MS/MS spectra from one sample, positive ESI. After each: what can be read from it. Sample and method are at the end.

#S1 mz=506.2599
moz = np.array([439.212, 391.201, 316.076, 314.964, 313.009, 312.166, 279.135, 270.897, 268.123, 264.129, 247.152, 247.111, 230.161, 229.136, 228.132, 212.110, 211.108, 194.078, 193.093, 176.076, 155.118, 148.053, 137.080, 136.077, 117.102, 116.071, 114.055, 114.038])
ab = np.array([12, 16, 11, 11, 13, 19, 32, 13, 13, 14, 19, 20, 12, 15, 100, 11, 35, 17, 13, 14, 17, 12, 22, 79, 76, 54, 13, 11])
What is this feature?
Tentative composition C24H36N5O7+. Confidence 0.54. Retention 183 s.
Peaks:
  114.055 C5H8NO2+
  116.071 C5H10NO2+
  117.102 C5H13N2O+
  155.118 C8H15N2O+
  193.093 C5H13N4O4+
  211.108 C10H15N2O3+
  228.132 C10H18N3O3+
  230.161 C9H20N5O2+
  247.111 C18H15O+
  264.129 C8H18N5O5+
  268.123 C7H18N5O6+
  279.135 C14H19N2O4+
  312.166 C13H22N5O4+ (C11H14O3 lost)
Chance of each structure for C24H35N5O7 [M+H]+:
  CC(C)C(NC(=O)C(CCC(N)=O)NC(=O)C(N)Cc1ccc(O)cc1)C(=O)N1CCCC1C(=O)O: 13%
  CCC(C)C(NC(=O)C(N)CC(N)=O)C(=O)NC(Cc1ccc(O)cc1)C(=O)N1CCCC1C(=O)O (in silico): 3%
  other: 84%

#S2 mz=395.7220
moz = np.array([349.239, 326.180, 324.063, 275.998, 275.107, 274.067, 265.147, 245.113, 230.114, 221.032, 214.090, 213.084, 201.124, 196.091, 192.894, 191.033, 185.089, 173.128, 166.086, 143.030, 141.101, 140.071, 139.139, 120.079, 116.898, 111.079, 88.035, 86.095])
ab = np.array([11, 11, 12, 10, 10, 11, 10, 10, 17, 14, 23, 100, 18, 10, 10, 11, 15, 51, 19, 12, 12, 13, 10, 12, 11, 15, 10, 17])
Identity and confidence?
Low-mass fragments fit 140.071 C7H10NO2+, 86.095 C5H12N+. Commonly read as 86.095 (leucine or isoleucine immonium), though other structures fit. Formula: undetermined. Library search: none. Retention 264 s.

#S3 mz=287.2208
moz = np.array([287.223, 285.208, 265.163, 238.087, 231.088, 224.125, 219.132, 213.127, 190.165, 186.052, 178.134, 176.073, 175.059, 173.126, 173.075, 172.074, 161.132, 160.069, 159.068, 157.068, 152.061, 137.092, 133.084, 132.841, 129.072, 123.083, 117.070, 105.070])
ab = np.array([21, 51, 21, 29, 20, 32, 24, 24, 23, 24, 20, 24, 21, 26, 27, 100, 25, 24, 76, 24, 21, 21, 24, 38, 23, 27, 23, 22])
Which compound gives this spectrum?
Formula: undetermined. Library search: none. Retention 398 s.

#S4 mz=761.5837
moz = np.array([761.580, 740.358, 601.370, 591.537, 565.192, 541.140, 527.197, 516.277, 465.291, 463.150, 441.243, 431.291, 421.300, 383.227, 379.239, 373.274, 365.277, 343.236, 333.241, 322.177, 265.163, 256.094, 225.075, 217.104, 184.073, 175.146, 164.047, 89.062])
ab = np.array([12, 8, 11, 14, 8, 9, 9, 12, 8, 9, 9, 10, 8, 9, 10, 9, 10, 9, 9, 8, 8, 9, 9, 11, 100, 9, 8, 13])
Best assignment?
A weak lead: PC 34:1, C42H82NO8P, [M+H]+. What was isolated is the M+1 isotope of that ion. Confidence 0.59. Retention 495 s.

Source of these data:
Source: Pseudomonas aeruginosa
Acquired on: maXis
Strain: PA14
Treatment: bicarbonate
Dataset: Bicarbonate and Pseudomonas 3D
